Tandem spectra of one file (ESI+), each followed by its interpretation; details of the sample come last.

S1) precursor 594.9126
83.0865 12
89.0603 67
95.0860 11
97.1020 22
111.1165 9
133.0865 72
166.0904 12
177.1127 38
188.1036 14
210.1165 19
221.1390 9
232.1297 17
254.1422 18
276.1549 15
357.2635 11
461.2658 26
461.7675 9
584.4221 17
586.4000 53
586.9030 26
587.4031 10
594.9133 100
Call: Fragments with one fitting formula: 133.0865 C6H13O3+, 111.1165 C8H15+, 97.1020 C7H13+, 95.0860 C7H11+, 89.0603 C4H9O2+, 83.0865 C6H11+. Formula: undetermined. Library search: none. Eluted at 704 s.

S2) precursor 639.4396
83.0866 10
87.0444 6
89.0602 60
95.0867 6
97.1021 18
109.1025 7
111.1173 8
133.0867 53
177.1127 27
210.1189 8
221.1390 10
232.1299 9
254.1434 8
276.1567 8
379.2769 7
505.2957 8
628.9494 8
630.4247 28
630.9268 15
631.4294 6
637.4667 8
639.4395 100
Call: Fragments with one fitting formula: 133.0867 C6H13O3+, 111.1173 C8H15+, 97.1021 C7H13+, 95.0867 C7H11+, 89.0602 C4H9O2+, 87.0444 C4H7O2+, 83.0866 C6H11+. Formula: undetermined. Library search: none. Eluted at 702 s.

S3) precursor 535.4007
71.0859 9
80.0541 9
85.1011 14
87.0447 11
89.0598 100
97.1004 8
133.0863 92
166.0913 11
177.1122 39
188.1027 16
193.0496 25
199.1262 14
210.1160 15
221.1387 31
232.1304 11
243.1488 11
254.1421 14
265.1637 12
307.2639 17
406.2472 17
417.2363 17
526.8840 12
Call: Fragments with one fitting formula: 89.0598 C4H9O2+, 87.0447 C4H7O2+, 85.1011 C6H13+, 71.0859 C5H11+. Formula: undetermined. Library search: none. Eluted at 704 s.

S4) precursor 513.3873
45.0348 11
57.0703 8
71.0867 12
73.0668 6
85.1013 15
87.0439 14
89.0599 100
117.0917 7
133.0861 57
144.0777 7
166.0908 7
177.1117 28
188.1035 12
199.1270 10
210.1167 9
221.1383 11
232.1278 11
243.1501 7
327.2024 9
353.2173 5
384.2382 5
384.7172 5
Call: Fragments with one fitting formula: 117.0917 C6H13O2+, 89.0599 C4H9O2+, 87.0439 C4H7O2+, 85.1013 C6H13+, 57.0703 C4H9+. Formula: undetermined. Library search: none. Eluted at 706 s.

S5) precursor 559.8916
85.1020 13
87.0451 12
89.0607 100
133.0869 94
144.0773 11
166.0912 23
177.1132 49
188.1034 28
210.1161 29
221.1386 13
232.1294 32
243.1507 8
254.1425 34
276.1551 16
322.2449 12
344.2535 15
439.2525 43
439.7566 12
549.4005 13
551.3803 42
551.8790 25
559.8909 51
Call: Fragments with one fitting formula: 133.0869 C6H13O3+, 89.0607 C4H9O2+, 87.0451 C4H7O2+, 85.1020 C6H13+. Formula: undetermined. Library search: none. Eluted at 702 s.

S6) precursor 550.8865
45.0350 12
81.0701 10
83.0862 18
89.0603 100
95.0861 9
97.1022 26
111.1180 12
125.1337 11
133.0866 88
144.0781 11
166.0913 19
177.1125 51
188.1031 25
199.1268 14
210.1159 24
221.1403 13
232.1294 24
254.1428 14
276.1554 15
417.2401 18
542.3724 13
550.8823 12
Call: Fragments with one fitting formula: 133.0866 C6H13O3+, 125.1337 C9H17+, 111.1180 C8H15+, 97.1022 C7H13+, 95.0861 C7H11+, 89.0603 C4H9O2+, 83.0862 C6H11+, 81.0701 C6H9+. Formula: undetermined. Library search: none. Eluted at 706 s.

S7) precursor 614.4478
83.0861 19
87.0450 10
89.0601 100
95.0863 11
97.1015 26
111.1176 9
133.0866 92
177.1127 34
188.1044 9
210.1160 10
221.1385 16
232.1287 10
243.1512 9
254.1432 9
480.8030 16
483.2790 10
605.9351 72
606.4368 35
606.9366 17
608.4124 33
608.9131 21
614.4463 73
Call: Best ion formula, uncertain: C30H64NO11+. Estimated probability 0.53. Eluted at 703 s.
Peak formulas, by exact mass: 614.4463 = C30H64NO11+ (precursor); 221.1385 = C10H21O5+; 177.1127 = C8H17O4+; 133.0866 = C6H13O3+; 111.1176 = C8H15+; 97.1015 = C7H13+; 95.0863 = C7H11+; 89.0601 = C4H9O2+; 87.0450 = C4H7O2+; 83.0861 = C6H11+

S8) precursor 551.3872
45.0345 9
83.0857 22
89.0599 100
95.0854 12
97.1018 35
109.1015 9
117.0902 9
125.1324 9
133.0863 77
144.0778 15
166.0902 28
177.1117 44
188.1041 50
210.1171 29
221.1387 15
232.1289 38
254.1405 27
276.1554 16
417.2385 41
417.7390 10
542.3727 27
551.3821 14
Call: Fragments with one fitting formula: 125.1324 C9H17+, 109.1015 C8H13+, 97.1018 C7H13+, 95.0854 C7H11+, 89.0599 C4H9O2+, 83.0857 C6H11+, 45.0345 C2H5O+. Formula: undetermined. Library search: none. Eluted at 707 s.

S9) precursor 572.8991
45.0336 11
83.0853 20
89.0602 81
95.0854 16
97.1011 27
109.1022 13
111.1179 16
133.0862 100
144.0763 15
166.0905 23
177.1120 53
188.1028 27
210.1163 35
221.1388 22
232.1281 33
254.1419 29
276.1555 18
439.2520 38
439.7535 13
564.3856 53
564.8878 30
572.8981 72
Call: Fragments with one fitting formula: 111.1179 C8H15+, 109.1022 C8H13+, 97.1011 C7H13+, 95.0854 C7H11+, 89.0602 C4H9O2+, 83.0853 C6H11+, 45.0336 C2H5O+. Formula: undetermined. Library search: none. Eluted at 705 s.

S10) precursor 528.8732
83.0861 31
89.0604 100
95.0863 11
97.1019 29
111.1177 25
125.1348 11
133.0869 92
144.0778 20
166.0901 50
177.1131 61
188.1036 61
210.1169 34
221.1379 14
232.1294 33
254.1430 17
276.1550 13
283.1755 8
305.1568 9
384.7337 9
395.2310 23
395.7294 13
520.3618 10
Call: Fragments with one fitting formula: 133.0869 C6H13O3+, 111.1177 C8H15+, 97.1019 C7H13+, 95.0863 C7H11+, 89.0604 C4H9O2+, 83.0861 C6H11+. Formula: undetermined. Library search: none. Eluted at 708 s.

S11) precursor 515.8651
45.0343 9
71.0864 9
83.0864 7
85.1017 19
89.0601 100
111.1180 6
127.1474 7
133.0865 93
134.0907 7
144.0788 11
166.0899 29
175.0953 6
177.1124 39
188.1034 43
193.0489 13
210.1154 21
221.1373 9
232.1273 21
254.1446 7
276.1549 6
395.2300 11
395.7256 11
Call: Fragments with one fitting formula: 133.0865 C6H13O3+, 111.1180 C8H15+, 89.0601 C4H9O2+, 85.1017 C6H13+, 83.0864 C6H11+, 71.0864 C5H11+, 45.0343 C2H5O+. Formula: undetermined. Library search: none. Eluted at 705 s.

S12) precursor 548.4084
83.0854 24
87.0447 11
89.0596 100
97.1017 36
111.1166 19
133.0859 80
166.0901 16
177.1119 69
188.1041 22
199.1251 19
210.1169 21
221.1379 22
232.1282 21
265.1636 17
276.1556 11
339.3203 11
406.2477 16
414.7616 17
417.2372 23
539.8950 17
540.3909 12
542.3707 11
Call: Fragments with one fitting formula: 111.1166 C8H15+, 97.1017 C7H13+, 89.0596 C4H9O2+, 87.0447 C4H7O2+, 83.0854 C6H11+. Formula: undetermined. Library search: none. Eluted at 707 s.

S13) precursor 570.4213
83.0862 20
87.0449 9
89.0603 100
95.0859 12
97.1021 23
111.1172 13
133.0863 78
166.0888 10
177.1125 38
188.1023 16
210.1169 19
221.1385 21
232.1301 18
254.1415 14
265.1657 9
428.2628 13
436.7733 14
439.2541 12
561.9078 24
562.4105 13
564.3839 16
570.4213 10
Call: Best ion formula, uncertain: C28H60NO10+. Estimated probability 0.70. Eluted at 705 s.
Peak formulas, by exact mass: 570.4213 = C28H60NO10+ (precursor); 265.1657 = C12H25O6+; 221.1385 = C10H21O5+; 177.1125 = C8H17O4+; 133.0863 = C6H13O3+; 111.1172 = C8H15+; 97.1021 = C7H13+; 95.0859 = C7H11+; 89.0603 = C4H9O2+; 87.0449 = C4H7O2+; 83.0862 = C6H11+

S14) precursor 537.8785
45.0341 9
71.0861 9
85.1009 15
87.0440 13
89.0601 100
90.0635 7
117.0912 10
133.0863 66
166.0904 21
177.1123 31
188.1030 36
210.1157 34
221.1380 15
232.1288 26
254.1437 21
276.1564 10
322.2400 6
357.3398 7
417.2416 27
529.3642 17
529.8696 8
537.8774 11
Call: Fragments with one fitting formula: 89.0601 C4H9O2+, 87.0440 C4H7O2+, 85.1009 C6H13+, 71.0861 C5H11+, 45.0341 C2H5O+. Formula: undetermined. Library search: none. Eluted at 704 s.

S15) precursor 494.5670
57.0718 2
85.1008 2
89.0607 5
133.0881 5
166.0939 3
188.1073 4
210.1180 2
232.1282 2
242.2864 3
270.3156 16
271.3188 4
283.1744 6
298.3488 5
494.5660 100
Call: Best ion formula, uncertain: C34H72N+. This scan alone may not settle the call. Eluted at 708 s.

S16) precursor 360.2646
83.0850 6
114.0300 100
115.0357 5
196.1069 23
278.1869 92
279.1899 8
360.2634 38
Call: Formula candidates: C21H34N3O2+ (score 0.66, explains 69%). Top candidate: [M+H]+ of C21H33N3O2. Under C21H34N3O2+: assigned ions: 278.1869 C15H24N3O2+, 114.0300 C3H4N3O2+, 83.0850 C6H11+. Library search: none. Eluted at 712 s.

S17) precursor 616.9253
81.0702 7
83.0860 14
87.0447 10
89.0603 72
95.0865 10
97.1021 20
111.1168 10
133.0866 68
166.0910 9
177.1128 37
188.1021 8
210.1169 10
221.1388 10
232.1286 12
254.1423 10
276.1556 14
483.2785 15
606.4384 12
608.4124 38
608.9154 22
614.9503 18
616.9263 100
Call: Fragments with one fitting formula: 133.0866 C6H13O3+, 111.1168 C8H15+, 97.1021 C7H13+, 95.0865 C7H11+, 89.0603 C4H9O2+, 87.0447 C4H7O2+, 83.0860 C6H11+, 81.0702 C6H9+. Formula: undetermined. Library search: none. Eluted at 703 s.

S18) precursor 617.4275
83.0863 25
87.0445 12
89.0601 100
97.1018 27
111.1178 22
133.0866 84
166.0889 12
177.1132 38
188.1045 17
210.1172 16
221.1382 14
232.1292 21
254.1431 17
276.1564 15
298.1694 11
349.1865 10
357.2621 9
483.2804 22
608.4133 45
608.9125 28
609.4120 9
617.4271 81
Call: Fragments with one fitting formula: 133.0866 C6H13O3+, 111.1178 C8H15+, 97.1018 C7H13+, 89.0601 C4H9O2+, 87.0445 C4H7O2+, 83.0863 C6H11+. Formula: undetermined. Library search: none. Eluted at 704 s.

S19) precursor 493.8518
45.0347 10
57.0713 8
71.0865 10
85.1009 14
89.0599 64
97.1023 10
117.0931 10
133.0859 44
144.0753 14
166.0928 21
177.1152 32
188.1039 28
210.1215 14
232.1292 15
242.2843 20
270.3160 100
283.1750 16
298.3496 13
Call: Fragments with one fitting formula: 97.1023 C7H13+, 89.0599 C4H9O2+, 85.1009 C6H13+, 71.0865 C5H11+. Formula: undetermined. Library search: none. Eluted at 707 s.

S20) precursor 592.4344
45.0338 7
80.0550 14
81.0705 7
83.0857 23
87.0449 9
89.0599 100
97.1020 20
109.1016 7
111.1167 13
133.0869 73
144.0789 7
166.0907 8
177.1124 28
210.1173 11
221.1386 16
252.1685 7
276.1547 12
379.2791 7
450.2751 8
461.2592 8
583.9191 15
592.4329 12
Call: Fragments with one fitting formula: 133.0869 C6H13O3+, 111.1167 C8H15+, 109.1016 C8H13+, 97.1020 C7H13+, 89.0599 C4H9O2+, 87.0449 C4H7O2+, 83.0857 C6H11+, 81.0705 C6H9+, 45.0338 C2H5O+. Formula: undetermined. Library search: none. Eluted at 706 s.

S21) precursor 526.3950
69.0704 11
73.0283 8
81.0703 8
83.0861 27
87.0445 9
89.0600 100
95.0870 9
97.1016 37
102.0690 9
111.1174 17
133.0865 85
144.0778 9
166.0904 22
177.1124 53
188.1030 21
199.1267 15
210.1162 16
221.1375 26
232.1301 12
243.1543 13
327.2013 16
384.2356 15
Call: Best ion formula, uncertain: C26H56NO9+. Estimated probability 0.69. Eluted at 708 s.
Peak formulas, by exact mass: 327.2013 = C14H31O8+; 177.1124 = C8H17O4+; 133.0865 = C6H13O3+; 111.1174 = C8H15+; 97.1016 = C7H13+; 89.0600 = C4H9O2+; 87.0445 = C4H7O2+; 83.0861 = C6H11+; 81.0703 = C6H9+; 73.0283 = C3H5O2+; 69.0704 = C5H9+

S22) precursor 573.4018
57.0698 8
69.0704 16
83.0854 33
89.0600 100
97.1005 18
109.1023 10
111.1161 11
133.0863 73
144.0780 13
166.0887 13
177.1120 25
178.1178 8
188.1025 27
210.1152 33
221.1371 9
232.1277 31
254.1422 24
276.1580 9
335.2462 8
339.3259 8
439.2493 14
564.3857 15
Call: Fragments with one fitting formula: 109.1023 C8H13+, 89.0600 C4H9O2+, 83.0854 C6H11+, 69.0704 C5H9+, 57.0698 C4H9+. Formula: undetermined. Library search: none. Eluted at 707 s.

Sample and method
Acquired on: ESI-qQTOF Impact II
Sample metadata: medium: A1; run type: medium control; extract: ethyl acetate crude extract; method: positive mode UPLC-MS/MS
Data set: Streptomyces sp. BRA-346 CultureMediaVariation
Tags: Marine Bacteria, Epoxyketone peptides, Proteasome inhibitors, Lipopeptides, Metabolomics, NP3_MS_Workflow
Accession: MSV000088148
